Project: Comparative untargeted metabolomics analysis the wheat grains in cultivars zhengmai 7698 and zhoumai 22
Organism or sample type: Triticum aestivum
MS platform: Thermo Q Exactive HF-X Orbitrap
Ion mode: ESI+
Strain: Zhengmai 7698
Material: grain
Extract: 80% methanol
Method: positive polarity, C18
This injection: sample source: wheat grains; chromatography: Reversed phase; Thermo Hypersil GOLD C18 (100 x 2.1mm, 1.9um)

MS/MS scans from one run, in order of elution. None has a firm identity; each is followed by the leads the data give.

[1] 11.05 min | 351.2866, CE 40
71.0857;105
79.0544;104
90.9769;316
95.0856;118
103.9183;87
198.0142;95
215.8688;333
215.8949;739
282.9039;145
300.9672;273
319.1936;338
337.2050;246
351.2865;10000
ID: Low-mass fragments fit 95.0856 C7H11+, 79.0544 C6H7+, 71.0857 C5H11+. No formula scored well. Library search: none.

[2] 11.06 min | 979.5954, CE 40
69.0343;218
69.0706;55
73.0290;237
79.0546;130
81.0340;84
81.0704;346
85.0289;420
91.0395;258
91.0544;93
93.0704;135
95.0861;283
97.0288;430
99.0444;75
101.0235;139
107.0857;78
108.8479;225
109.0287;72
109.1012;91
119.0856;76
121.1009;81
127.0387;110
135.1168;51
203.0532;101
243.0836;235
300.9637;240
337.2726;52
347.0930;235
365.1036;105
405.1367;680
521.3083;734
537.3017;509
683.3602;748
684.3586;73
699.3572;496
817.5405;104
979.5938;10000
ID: Low-mass fragments fit 135.1168 C10H15+, 121.1009 C9H13+, 119.0856 C9H11+, 109.1012 C8H13+, 109.0287 C6H5O2+, 107.0857 C8H11+, 101.0235 C4H5O3+, 99.0444 C5H7O2+, 97.0288 C5H5O2+, 95.0861 C7H11+, 93.0704 C7H9+, 91.0544 C7H7+, 91.0395 C3H7O3+, 85.0289 C4H5O2+, 81.0704 C6H9+, 81.0340 C5H5O+, 79.0546 C6H7+, 73.0290 C3H5O2+, 69.0706 C5H9+, 69.0343 C4H5O+. No formula scored well. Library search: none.

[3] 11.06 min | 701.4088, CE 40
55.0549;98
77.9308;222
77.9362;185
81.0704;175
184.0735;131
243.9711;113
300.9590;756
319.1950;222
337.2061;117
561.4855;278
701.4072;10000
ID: The ion is C42H63KO4P+. Another ion of the same compound would help confirm this.

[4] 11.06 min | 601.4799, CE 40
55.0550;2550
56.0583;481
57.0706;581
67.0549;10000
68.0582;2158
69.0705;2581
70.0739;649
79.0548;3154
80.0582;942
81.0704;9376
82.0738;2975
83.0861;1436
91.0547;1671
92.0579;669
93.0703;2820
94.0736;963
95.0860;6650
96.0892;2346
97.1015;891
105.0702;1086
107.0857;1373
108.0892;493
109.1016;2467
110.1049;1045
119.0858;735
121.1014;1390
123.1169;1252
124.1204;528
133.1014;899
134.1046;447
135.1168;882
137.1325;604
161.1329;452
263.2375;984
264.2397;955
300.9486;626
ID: Best ion formula, uncertain: C36H66NaO5+. The spectrum may be mixed.
Assigned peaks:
263.2375 = C18H31O+
161.1329 = C12H17+
137.1325 = C10H17+
135.1168 = C10H15+
133.1014 = C10H13+
123.1169 = C9H15+
121.1014 = C9H13+
119.0858 = C9H11+
109.1016 = C8H13+
107.0857 = C8H11+
105.0702 = C8H9+
97.1015 = C7H13+
95.0860 = C7H11+
93.0703 = C7H9+
91.0547 = C7H7+
83.0861 = C6H11+
81.0704 = C6H9+
79.0548 = C6H7+
69.0705 = C5H9+
67.0549 = C5H7+
57.0706 = C4H9+
55.0550 = C4H7+

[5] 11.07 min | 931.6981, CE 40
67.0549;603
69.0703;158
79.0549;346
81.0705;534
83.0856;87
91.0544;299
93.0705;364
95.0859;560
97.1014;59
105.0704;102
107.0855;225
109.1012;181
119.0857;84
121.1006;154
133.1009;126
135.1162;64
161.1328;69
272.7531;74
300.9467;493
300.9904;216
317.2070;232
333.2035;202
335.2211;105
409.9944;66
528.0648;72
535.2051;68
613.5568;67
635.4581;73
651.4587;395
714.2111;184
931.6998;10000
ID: Best ion formula, uncertain: C57H96NaO8+.
Assigned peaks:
931.6998 = precursor
651.4587 = C39H64NaO6+
333.2035 = C18H30NaO4+
161.1328 = C12H17+
133.1009 = C10H13+
121.1006 = C9H13+
119.0857 = C9H11+
109.1012 = C8H13+
107.0855 = C8H11+
105.0704 = C8H9+
97.1014 = C7H13+
95.0859 = C7H11+
93.0705 = C7H9+
91.0544 = C7H7+
83.0856 = C6H11+
81.0705 = C6H9+
79.0549 = C6H7+
69.0703 = C5H9+
67.0549 = C5H7+

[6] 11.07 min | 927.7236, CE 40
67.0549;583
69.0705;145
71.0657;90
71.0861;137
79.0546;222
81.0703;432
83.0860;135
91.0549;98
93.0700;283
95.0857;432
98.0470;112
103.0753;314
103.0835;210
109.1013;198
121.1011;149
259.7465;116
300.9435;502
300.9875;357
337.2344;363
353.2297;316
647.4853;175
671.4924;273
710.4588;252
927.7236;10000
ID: C55H100NaO9+; most likely C55H100O9 as [M+Na]+. No structure assigned.
Assigned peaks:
927.7236 = precursor
647.4853 = C37H68NaO7+
353.2297 = C18H34NaO5+
337.2344 = C18H34NaO4+
121.1011 = C9H13+
109.1013 = C8H13+
103.0753 = C5H11O2+
95.0857 = C7H11+
93.0700 = C7H9+
91.0549 = C7H7+
83.0860 = C6H11+
81.0703 = C6H9+
79.0546 = C6H7+
71.0861 = C5H11+
69.0705 = C5H9+
67.0549 = C5H7+

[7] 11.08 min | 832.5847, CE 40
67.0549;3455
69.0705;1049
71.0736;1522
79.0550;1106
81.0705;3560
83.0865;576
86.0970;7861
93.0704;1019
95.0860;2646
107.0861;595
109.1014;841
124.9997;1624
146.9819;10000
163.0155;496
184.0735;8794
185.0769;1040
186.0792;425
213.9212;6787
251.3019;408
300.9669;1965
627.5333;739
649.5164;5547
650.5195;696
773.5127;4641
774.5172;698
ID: Best ion formula, uncertain: C46H84NNaO8P+. Likely class: Glycerophospholipids.
Assigned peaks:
773.5127 = C43H75NaO8P+ (C3H9N lost)
146.9819 = C2H5NaO4P+
109.1014 = C8H13+
107.0861 = C8H11+
95.0860 = C7H11+
93.0704 = C7H9+
86.0970 = C5H12N+
83.0865 = C6H11+
81.0705 = C6H9+
79.0550 = C6H7+
69.0705 = C5H9+
67.0549 = C5H7+

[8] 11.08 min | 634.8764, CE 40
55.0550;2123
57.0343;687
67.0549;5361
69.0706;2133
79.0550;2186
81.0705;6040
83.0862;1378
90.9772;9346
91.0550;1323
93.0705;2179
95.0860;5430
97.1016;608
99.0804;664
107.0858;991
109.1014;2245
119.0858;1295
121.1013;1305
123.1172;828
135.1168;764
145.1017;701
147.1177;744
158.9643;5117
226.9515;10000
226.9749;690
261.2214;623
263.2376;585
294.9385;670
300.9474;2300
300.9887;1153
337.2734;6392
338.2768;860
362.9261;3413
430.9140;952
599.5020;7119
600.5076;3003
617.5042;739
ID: Reads as inorganic or metal-containing ion. A better scan would help confirm this. The spectrum may be mixed.

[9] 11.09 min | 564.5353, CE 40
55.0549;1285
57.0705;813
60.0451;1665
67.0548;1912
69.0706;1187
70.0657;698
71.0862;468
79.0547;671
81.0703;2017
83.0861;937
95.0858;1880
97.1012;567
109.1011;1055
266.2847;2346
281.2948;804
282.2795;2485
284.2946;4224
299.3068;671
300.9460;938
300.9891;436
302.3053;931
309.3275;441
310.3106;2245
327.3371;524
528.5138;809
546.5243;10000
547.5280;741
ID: Tentatively the lipid Cer 36:2;O2 (C36H69NO3, [M+H]+).
Assigned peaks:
546.5243 = C36H68NO2+ (H2O lost)
528.5138 = C36H66NO+ (2 H2O lost)
310.3106 = C20H40NO+
302.3053 = C18H40NO2+
284.2946 = C18H38NO+
282.2795 = C18H36NO+
266.2847 = C18H36N+
109.1011 = C8H13+
97.1012 = C7H13+
95.0858 = C7H11+
83.0861 = C6H11+
81.0703 = C6H9+
79.0547 = C6H7+
71.0862 = C5H11+
70.0657 = C4H8N+
69.0706 = C5H9+
67.0548 = C5H7+
60.0451 = C2H6NO+
57.0705 = C4H9+
55.0549 = C4H7+

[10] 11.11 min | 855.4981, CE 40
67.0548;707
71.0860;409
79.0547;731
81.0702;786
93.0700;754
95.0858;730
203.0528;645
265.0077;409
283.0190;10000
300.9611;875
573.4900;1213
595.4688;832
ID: Low-mass fragments fit 95.0858 C7H11+, 93.0700 C7H9+, 81.0702 C6H9+, 79.0547 C6H7+, 67.0548 C5H7+. No formula scored well. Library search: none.

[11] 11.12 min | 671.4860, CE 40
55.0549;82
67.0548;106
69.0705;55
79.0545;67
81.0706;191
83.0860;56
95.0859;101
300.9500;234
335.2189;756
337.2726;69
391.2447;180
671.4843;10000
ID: Best ion formula, uncertain: C39H68NaO7+.
Assigned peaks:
671.4843 = precursor
391.2447 = C21H36NaO5+
337.2726 = C19H38NaO3+
335.2189 = C18H32NaO4+
95.0859 = C7H11+
83.0860 = C6H11+
81.0706 = C6H9+
79.0545 = C6H7+
69.0705 = C5H9+
67.0548 = C5H7+
55.0549 = C4H7+

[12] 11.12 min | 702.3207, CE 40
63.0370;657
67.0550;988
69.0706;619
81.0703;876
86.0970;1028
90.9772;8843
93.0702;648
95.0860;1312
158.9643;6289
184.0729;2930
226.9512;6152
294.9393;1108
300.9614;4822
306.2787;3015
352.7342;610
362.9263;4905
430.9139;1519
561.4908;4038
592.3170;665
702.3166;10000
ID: Low-mass fragments fit 95.0860 C7H11+, 93.0702 C7H9+, 86.0970 C5H12N+, 81.0703 C6H9+, 69.0706 C5H9+, 67.0550 C5H7+. No formula scored well. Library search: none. The spectrum may be mixed.

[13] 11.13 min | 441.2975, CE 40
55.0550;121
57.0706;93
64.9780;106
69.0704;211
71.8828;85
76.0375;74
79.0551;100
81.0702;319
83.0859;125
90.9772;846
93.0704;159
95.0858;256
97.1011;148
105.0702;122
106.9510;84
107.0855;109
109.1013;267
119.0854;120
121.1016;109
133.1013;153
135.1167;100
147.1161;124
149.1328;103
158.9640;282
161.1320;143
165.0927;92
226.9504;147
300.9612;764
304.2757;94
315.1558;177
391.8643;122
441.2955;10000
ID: Low-mass fragments fit 161.1320 C12H17+, 149.1328 C11H17+, 135.1167 C10H15+, 133.1013 C10H13+, 121.1016 C9H13+, 119.0854 C9H11+, 109.1013 C8H13+, 107.0855 C8H11+, 105.0702 C8H9+, 97.1011 C7H13+, 95.0858 C7H11+, 93.0704 C7H9+, 83.0859 C6H11+, 81.0702 C6H9+, 79.0551 C6H7+, 69.0704 C5H9+, 57.0706 C4H9+, 55.0550 C4H7+. No formula scored well. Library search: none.

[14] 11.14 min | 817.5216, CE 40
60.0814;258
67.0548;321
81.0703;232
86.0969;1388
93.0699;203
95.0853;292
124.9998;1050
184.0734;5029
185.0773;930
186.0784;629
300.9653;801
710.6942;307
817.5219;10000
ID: Low-mass fragments fit 95.0853 C7H11+, 86.0969 C5H12N+, 67.0548 C5H7+, 60.0814 C3H10N+. No formula scored well. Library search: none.

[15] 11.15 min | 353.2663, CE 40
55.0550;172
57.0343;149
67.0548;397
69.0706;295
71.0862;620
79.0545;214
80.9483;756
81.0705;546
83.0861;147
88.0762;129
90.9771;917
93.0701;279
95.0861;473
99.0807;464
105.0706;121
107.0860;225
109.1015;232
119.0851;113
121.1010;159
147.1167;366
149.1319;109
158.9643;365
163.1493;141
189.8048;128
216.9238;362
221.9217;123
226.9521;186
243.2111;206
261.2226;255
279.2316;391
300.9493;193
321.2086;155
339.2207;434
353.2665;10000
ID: Low-mass fragments fit 147.1167 C11H15+, 121.1010 C9H13+, 119.0851 C9H11+, 109.1015 C8H13+, 107.0860 C8H11+, 105.0706 C8H9+, 99.0807 C6H11O+, 95.0861 C7H11+, 93.0701 C7H9+, 88.0762 C4H10NO+, 83.0861 C6H11+, 81.0705 C6H9+, 79.0545 C6H7+, 71.0862 C5H11+, 69.0706 C5H9+, 67.0548 C5H7+, 57.0343 C3H5O+, 55.0550 C4H7+. No formula scored well. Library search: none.

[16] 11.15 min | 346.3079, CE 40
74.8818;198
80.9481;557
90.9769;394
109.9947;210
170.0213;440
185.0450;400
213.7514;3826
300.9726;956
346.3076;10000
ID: The ion is C21H41NNaO+. Another ion of the same compound would help confirm this.
